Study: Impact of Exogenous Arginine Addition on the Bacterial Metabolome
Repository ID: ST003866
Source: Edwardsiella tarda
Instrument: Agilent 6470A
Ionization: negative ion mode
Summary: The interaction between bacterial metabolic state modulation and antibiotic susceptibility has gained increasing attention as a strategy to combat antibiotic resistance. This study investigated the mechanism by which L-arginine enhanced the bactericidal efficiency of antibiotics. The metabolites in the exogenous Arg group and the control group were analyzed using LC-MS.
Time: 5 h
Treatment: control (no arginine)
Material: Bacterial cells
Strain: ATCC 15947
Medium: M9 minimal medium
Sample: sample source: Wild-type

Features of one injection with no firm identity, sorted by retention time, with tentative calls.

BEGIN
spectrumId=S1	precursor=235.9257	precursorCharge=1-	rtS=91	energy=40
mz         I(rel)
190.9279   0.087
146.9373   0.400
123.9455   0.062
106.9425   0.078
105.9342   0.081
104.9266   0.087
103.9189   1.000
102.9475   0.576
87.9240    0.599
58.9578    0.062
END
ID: Likely inorganic or metal-containing ion. (p = 0.80)

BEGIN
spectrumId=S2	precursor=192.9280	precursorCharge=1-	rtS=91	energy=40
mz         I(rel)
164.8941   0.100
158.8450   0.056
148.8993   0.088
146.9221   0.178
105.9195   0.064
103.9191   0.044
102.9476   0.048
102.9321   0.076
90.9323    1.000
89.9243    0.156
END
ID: Likely inorganic or metal-containing ion. (p = 0.80)

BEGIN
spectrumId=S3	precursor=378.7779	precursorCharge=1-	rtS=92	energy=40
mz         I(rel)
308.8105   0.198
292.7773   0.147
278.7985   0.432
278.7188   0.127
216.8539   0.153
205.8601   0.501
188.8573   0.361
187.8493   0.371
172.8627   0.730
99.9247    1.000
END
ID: Likely inorganic or metal-containing ion. (p = 0.80)

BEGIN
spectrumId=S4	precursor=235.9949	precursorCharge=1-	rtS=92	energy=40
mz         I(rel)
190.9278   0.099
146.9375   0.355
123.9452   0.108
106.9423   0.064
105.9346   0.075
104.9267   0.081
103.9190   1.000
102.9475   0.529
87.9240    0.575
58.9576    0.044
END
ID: Likely inorganic or metal-containing ion. (p = 0.80) The spectrum may be mixed.

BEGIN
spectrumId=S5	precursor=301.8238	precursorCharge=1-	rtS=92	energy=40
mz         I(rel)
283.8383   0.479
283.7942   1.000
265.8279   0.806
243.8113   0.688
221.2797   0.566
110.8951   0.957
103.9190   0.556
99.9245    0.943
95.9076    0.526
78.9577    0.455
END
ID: Likely inorganic or metal-containing ion. (p = 0.80)

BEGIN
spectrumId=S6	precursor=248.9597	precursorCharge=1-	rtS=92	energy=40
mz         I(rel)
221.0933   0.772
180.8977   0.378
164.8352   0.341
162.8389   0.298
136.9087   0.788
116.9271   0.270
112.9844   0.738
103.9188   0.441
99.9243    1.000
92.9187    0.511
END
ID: Likely inorganic or metal-containing ion. (p = 0.65) The spectrum may be mixed.

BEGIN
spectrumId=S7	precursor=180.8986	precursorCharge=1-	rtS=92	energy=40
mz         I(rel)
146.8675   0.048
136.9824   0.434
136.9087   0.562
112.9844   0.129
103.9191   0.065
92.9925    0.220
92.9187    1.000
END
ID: Likely inorganic or metal-containing ion. (p = 0.80)

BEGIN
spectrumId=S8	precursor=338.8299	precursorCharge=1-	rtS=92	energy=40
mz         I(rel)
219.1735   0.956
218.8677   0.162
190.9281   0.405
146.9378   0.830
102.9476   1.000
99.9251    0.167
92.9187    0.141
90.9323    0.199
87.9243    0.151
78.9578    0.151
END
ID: Likely inorganic or metal-containing ion. (p = 0.80) The spectrum may be mixed.

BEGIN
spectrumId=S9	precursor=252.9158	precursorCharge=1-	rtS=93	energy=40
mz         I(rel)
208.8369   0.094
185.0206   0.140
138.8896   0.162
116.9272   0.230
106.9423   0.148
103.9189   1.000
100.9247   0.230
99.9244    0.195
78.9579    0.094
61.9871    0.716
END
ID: Likely inorganic or metal-containing ion. (p = 0.80)

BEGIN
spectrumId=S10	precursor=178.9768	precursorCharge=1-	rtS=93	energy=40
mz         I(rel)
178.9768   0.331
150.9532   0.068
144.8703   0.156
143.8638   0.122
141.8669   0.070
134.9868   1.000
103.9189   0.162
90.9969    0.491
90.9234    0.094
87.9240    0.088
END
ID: Likely inorganic or metal-containing ion. (p = 0.80)

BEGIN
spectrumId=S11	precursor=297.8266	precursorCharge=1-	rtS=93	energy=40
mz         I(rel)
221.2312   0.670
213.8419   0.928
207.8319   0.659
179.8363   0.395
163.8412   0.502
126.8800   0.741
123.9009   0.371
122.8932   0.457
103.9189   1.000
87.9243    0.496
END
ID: Likely inorganic or metal-containing ion. (p = 0.80)

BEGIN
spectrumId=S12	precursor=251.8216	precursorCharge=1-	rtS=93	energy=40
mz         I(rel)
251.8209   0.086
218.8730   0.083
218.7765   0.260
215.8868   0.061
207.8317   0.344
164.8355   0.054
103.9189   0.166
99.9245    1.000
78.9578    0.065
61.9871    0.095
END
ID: Likely inorganic or metal-containing ion. (p = 0.80) The spectrum may be mixed.

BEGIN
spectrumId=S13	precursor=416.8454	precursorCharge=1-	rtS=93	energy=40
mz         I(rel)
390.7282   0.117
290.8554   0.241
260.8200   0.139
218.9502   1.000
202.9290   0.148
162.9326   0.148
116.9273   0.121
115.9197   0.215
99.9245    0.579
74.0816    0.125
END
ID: Likely inorganic or metal-containing ion. (p = 0.65)

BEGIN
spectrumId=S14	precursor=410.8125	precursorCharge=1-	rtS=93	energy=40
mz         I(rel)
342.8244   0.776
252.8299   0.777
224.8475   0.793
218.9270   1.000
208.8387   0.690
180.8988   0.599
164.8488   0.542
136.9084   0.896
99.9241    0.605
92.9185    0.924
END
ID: Likely inorganic or metal-containing ion. (p = 0.65)

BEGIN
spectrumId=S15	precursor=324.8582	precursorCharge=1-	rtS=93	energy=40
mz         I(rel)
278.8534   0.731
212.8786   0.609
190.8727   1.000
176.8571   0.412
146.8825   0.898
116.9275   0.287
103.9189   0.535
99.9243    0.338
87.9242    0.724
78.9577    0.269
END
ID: Likely inorganic or metal-containing ion. (p = 0.80)

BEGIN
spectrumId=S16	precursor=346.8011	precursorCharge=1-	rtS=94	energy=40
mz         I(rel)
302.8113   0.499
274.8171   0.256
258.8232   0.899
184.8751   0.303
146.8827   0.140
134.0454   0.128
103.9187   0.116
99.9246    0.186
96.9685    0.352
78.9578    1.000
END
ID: Likely inorganic or metal-containing ion. (p = 0.80) The spectrum may be mixed.

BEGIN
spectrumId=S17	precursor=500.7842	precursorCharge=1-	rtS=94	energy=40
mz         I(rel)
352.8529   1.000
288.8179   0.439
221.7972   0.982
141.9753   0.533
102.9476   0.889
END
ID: Likely inorganic or metal-containing ion. (p = 0.65)

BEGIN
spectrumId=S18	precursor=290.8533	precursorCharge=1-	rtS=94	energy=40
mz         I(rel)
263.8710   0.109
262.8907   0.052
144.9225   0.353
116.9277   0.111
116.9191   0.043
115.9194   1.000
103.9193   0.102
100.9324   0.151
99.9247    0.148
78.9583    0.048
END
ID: Likely inorganic or metal-containing ion. (p = 0.80)

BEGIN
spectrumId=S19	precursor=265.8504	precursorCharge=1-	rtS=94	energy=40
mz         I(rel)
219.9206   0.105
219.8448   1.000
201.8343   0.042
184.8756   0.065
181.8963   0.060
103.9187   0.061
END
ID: Likely inorganic or metal-containing ion. (p = 0.80)

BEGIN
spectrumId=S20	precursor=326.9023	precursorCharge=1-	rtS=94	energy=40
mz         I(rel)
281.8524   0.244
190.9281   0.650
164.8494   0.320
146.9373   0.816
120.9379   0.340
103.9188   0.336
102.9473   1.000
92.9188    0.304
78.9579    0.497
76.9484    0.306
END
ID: Likely inorganic or metal-containing ion. (p = 0.65) The spectrum may be mixed.

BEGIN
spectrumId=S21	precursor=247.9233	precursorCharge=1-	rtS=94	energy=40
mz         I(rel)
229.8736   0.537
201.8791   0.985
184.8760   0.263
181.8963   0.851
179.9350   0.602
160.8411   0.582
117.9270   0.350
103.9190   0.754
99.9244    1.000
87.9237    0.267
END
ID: Likely inorganic or metal-containing ion. (p = 0.80) The spectrum may be mixed.

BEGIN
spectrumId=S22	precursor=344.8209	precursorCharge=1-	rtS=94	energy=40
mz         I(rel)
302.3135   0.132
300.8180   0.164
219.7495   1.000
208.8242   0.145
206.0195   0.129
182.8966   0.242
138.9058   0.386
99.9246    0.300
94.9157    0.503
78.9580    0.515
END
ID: Likely inorganic or metal-containing ion. (p = 0.65)

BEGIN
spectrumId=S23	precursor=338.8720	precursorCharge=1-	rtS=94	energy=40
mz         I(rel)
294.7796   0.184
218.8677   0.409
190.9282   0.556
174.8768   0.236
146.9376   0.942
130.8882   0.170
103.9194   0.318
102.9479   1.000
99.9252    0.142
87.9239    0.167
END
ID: Likely inorganic or metal-containing ion. (p = 0.80) The spectrum may be mixed.

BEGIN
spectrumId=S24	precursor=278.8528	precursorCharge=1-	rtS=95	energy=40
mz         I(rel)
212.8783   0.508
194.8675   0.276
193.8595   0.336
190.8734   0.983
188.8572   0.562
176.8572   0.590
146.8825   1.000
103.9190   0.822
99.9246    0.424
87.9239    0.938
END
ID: Likely inorganic or metal-containing ion. (p = 0.80)

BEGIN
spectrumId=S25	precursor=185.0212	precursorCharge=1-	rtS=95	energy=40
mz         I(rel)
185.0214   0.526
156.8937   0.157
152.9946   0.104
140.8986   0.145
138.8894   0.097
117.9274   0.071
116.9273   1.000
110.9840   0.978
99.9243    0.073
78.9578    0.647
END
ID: The ion is C4H10O6P-. Likely class: Organic phosphoric acids and derivatives. This scan alone may not settle the call. (p = 0.96) The spectrum may be mixed.
Fragment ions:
  78.9578: O3P-
  110.9840: CH4O4P- loss of C3H6O2
  152.9946: C3H6O5P- loss of CH4O
  185.0214: C4H10O6P- precursor

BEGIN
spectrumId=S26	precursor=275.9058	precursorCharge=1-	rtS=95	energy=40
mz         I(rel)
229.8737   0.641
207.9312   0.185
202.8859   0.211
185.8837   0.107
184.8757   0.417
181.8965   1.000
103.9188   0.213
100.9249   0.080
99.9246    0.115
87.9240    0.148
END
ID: Likely inorganic or metal-containing ion. (p = 0.80) The spectrum may be mixed.

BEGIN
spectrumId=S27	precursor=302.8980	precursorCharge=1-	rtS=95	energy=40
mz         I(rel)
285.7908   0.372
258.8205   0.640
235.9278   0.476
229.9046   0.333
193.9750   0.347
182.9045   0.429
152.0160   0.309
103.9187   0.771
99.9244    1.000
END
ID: Likely inorganic or metal-containing ion. (p = 0.65)

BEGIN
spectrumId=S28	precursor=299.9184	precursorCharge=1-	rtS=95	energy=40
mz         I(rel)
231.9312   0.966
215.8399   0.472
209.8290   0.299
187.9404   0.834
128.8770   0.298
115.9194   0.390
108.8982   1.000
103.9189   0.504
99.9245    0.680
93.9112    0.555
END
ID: Likely inorganic or metal-containing ion. (p = 0.80)

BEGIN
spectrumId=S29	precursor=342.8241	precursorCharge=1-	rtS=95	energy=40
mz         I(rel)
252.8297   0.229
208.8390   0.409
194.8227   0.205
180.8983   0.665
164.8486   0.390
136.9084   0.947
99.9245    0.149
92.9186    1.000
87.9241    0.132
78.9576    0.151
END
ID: Likely inorganic or metal-containing ion. (p = 0.80)

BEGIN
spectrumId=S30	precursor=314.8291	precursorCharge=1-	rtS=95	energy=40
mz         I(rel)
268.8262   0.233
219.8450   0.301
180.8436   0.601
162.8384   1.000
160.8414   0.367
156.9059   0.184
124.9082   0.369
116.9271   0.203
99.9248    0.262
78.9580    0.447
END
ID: Likely inorganic or metal-containing ion. (p = 0.80) The spectrum may be mixed.

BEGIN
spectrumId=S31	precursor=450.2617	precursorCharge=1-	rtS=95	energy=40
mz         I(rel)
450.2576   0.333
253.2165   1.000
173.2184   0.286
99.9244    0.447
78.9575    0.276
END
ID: C21H41NO7P-; most likely C21H42NO7P as [M-H]-. No structure assigned.

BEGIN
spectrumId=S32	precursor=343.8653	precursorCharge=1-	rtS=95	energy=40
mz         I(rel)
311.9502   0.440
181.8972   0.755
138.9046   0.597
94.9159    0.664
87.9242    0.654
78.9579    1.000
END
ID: Likely inorganic or metal-containing ion. (p = 0.65) The spectrum may be mixed.

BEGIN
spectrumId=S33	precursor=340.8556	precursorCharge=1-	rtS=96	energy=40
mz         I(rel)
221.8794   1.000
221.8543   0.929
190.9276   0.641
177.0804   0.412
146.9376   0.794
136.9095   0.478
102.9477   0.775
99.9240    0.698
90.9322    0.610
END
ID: Likely inorganic or metal-containing ion. (p = 0.65)

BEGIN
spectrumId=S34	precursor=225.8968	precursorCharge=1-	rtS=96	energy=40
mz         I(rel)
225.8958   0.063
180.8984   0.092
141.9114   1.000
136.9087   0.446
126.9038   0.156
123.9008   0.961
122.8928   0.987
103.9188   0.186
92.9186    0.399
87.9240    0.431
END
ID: Likely inorganic or metal-containing ion. (p = 0.80)
